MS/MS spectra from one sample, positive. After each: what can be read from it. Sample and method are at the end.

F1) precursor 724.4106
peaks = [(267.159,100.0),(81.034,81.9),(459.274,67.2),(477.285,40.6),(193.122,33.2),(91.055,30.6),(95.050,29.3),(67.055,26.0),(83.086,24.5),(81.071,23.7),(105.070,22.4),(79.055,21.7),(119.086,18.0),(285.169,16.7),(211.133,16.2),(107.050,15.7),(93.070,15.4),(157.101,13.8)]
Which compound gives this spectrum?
Fragments with one fitting formula: 157.101 C12H13+, 119.086 C9H11+, 107.050 C7H7O+, 105.070 C8H9+, 95.050 C6H7O+, 93.070 C7H9+, 91.055 C7H7+, 83.086 C6H11+, 81.071 C6H9+, 81.034 C5H5O+, 79.055 C6H7+. Formula: undetermined. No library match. Energy setting: 27.5.

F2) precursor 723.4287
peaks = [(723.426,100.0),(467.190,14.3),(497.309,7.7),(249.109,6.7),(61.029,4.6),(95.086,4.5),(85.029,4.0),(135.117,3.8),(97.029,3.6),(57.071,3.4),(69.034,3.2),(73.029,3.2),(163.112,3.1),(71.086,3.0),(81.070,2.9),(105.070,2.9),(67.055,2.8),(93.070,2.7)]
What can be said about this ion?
Fragments with one fitting formula: 163.112 C11H15O+, 135.117 C10H15+, 105.070 C8H9+, 97.029 C5H5O2+, 95.086 C7H11+, 93.070 C7H9+, 85.029 C4H5O2+, 81.070 C6H9+, 73.029 C3H5O2+, 71.086 C5H11+, 69.034 C4H5O+, 67.055 C5H7+. Formula: undetermined. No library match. Energy setting: 27.5.

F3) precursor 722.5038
peaks = [(89.060,100.0,"C4H9O2+"),(133.086,74.7,"C6H13O3+"),(291.231,36.7),(71.086,33.4,"C5H11+"),(177.112,28.2,"C8H17O4+"),(87.045,24.5,"C4H7O2+"),(85.102,21.2,"C6H13+"),(247.206,16.5,"C17H27O+"),(57.071,16.4,"C4H9+"),(121.065,14.8,"C8H9O+"),(131.070,12.9,"C6H11O3+"),(91.055,9.1,"C7H7+"),(335.258,9.1,"C21H35O3+"),(147.080,8.7,"C10H11O+"),(165.091,8.5,"C10H13O2+"),(175.097,7.1,"C8H15O4+"),(705.479,5.5,"C37H69O12+ (loss of NH3)"),(722.506,5.2,"C37H72NO12+ precursor")]
Which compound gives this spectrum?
Tentatively CCCCCCCCCc1ccc(OCCOCCOCCOCCOCCOCCOCCOCCOCCOCCOCCO)cc1 or a related isomer (C37H68O12, [M+NH4]+). Class: Phenol ethers. Energy setting: 27.5.
Chance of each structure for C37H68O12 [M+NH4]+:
CCCCCCCCCc1ccc(OCCOCCOCCOCCOCCOCCOCCOCCOCCOCCOCCO)cc1: 37%
CCCCCCC(C)(C)c1ccc(OCCOCCOCCOCCOCCOCCOCCOCCOCCOCCOCCO)cc1: 11%
CCC(C)CCC(CC)c1ccc(OCCOCCOCCOCCOCCOCCOCCOCCOCCOCCOCCO)cc1: 6%
other: 46%

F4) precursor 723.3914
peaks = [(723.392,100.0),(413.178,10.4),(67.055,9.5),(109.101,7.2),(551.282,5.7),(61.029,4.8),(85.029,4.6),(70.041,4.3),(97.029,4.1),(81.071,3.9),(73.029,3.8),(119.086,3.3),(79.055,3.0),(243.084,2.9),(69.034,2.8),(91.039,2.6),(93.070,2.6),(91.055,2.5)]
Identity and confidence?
Fragments with one fitting formula: 119.086 C9H11+, 109.101 C8H13+, 97.029 C5H5O2+, 93.070 C7H9+, 91.055 C7H7+, 91.039 C3H7O3+, 85.029 C4H5O2+, 81.071 C6H9+, 79.055 C6H7+, 69.034 C4H5O+. Formula: undetermined. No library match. Energy setting: 27.5.

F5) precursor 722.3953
peaks = [(475.269,100.0),(267.159,93.0,"C15H23O4+"),(283.154,60.3),(227.128,44.0,"C12H19O4+"),(163.112,43.9,"C11H15O+"),(81.034,40.3,"C5H5O+"),(135.117,28.7,"C10H15+"),(93.070,25.1,"C7H9+"),(95.086,18.0,"C7H11+"),(81.071,17.5,"C6H9+"),(79.055,17.0,"C6H7+"),(95.050,16.7,"C6H7O+"),(107.086,16.6,"C8H11+"),(145.101,15.4,"C11H13+"),(83.086,13.9,"C6H11+"),(193.122,13.3,"C12H17O2+"),(91.055,13.2,"C7H7+"),(67.055,12.3,"C5H7+")]
Annotation?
Best ion formula, uncertain: C34H60NO15+. Energy setting: 27.5.

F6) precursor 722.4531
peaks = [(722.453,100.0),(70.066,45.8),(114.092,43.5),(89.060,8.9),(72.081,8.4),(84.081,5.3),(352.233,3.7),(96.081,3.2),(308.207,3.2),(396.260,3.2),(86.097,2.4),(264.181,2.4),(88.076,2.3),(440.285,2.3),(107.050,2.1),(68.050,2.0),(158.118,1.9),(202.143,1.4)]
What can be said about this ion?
Fragments with one fitting formula: 114.092 C6H12NO+, 96.081 C6H10N+, 89.060 C4H9O2+, 88.076 C4H10NO+, 86.097 C5H12N+, 84.081 C5H10N+, 72.081 C4H10N+. Formula: undetermined. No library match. Energy setting: 27.5.

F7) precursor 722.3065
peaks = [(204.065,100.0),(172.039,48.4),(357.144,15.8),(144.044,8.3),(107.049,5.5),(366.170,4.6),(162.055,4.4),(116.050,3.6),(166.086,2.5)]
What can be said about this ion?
Fragments with one fitting formula: 144.044 C9H6NO+, 107.049 C7H7O+. Formula: undetermined. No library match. Energy setting: 27.5.

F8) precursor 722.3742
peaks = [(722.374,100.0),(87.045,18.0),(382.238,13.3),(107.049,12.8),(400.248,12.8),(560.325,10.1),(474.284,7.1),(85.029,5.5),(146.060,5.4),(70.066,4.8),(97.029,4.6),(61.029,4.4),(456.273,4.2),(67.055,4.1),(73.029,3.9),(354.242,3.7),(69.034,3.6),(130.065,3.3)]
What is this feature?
Losses from the precursor: C6H10O5 to 560.325. Fragments with one fitting formula: 146.060 C9H8NO+, 107.049 C7H7O+, 97.029 C5H5O2+, 87.045 C4H7O2+, 85.029 C4H5O2+, 69.034 C4H5O+. Ranked ion formulas (unconfirmed): C37H56NO13+, score 0.46. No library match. Energy setting: 27.5.

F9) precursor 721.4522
peaks = [(105.070,100.0,"C8H9+"),(81.071,91.1,"C6H9+"),(67.055,70.9,"C5H7+"),(503.373,58.8),(91.055,53.0,"C7H7+"),(79.055,52.5,"C6H7+"),(93.070,46.9,"C7H9+"),(131.086,32.4,"C10H11+"),(133.101,31.9,"C10H13+"),(95.086,31.4,"C7H11+"),(527.374,31.0,"C33H51O5+"),(81.034,30.6,"C5H5O+"),(71.050,30.3,"C4H7O+"),(107.086,29.9,"C8H11+"),(119.086,28.3,"C9H11+"),(147.117,25.4,"C11H15+"),(55.055,25.2,"C4H7+"),(89.060,24.5)]
What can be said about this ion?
Best ion formula, uncertain: C40H65O11+. Energy setting: 27.5.

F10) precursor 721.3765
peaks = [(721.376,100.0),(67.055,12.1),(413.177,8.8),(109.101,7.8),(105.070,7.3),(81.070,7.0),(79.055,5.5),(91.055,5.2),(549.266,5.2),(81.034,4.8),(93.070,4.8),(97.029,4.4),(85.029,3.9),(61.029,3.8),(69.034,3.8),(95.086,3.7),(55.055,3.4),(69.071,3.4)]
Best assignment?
Fragments with one fitting formula: 109.101 C8H13+, 105.070 C8H9+, 97.029 C5H5O2+, 95.086 C7H11+, 93.070 C7H9+, 91.055 C7H7+, 85.029 C4H5O2+, 81.070 C6H9+, 81.034 C5H5O+, 79.055 C6H7+, 69.071 C5H9+. Formula: undetermined. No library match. Energy setting: 27.5.

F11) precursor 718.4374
peaks = [(67.055,100.0,"C5H7+"),(423.274,83.0),(109.101,72.3,"C8H13+"),(229.143,69.4,"C12H21O4+"),(81.071,46.9,"C6H9+"),(93.070,31.3,"C7H9+"),(91.055,30.2,"C7H7+"),(79.055,28.8,"C6H7+"),(173.117,22.5,"C9H17O3+"),(409.258,21.1,"C23H37O6+"),(105.070,20.4,"C8H9+"),(107.086,19.3,"C8H11+"),(95.086,19.1,"C7H11+"),(119.086,18.6,"C9H11+"),(269.175,17.7,"C15H25O4+"),(69.071,17.3,"C5H9+"),(55.055,17.0,"C4H7+"),(503.336,16.8)]
Best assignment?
Likely formula C36H60O13 ([M+NH4]+, ion C36H64NO13+). Energy setting: 27.5.

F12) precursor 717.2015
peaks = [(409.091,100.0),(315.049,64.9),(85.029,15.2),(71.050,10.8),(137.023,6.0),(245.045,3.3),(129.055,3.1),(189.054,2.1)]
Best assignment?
Best ion formula, uncertain: C34H37O17+. Energy setting: 27.5.

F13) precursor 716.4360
peaks = [(105.070,100.0,"C8H9+"),(89.060,46.6),(147.080,32.4,"C10H11O+"),(133.086,32.2),(121.065,18.1,"C8H9O+"),(225.127,17.5,"C16H17O+"),(177.112,11.7),(91.055,8.5,"C7H7+"),(103.055,7.3,"C8H7+"),(149.096,7.2,"C10H13O+"),(87.045,6.3,"C4H7O2+"),(131.085,6.2,"C10H11+"),(79.055,5.6,"C6H7+"),(119.086,4.2,"C9H11+"),(269.153,4.2),(373.216,4.1),(95.050,3.0),(129.070,3.0)]
Identity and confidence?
Best ion formula, uncertain: C40H62NO10+. Energy setting: 27.5.

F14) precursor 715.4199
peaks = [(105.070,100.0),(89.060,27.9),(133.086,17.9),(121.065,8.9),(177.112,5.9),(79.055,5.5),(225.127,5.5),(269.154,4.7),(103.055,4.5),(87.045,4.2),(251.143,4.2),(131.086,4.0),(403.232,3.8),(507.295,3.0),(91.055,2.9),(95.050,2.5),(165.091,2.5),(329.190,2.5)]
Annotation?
Fragments with one fitting formula: 133.086 C6H13O3+, 121.065 C8H9O+, 105.070 C8H9+, 89.060 C4H9O2+, 79.055 C6H7+. Formula: undetermined. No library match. Energy setting: 27.5.

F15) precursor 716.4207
peaks = [(519.331,100.0),(291.195,92.5),(67.055,82.8,"C5H7+"),(229.143,75.0,"C12H21O4+"),(109.101,65.9,"C8H13+"),(365.232,42.0),(81.070,26.7,"C6H9+"),(69.071,24.0,"C5H9+"),(55.055,21.0,"C4H7+"),(173.117,21.0,"C9H17O3+"),(79.055,19.7,"C6H7+"),(93.070,16.8,"C7H9+"),(91.055,15.6,"C7H7+"),(119.086,15.4,"C9H11+"),(273.185,13.8,"C18H25O2+"),(95.086,13.3,"C7H11+"),(105.070,12.3,"C8H9+"),(223.133,12.2,"C13H19O3+")]
Best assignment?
Best ion formula, uncertain: C36H62NO13+. Energy setting: 27.5.

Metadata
Species named by the depositors: Cucurbita moschata
Instrument: Q Exactive
Study: Reference metabolome of Cucurbita moschata, several tissues, redundant spectra removed
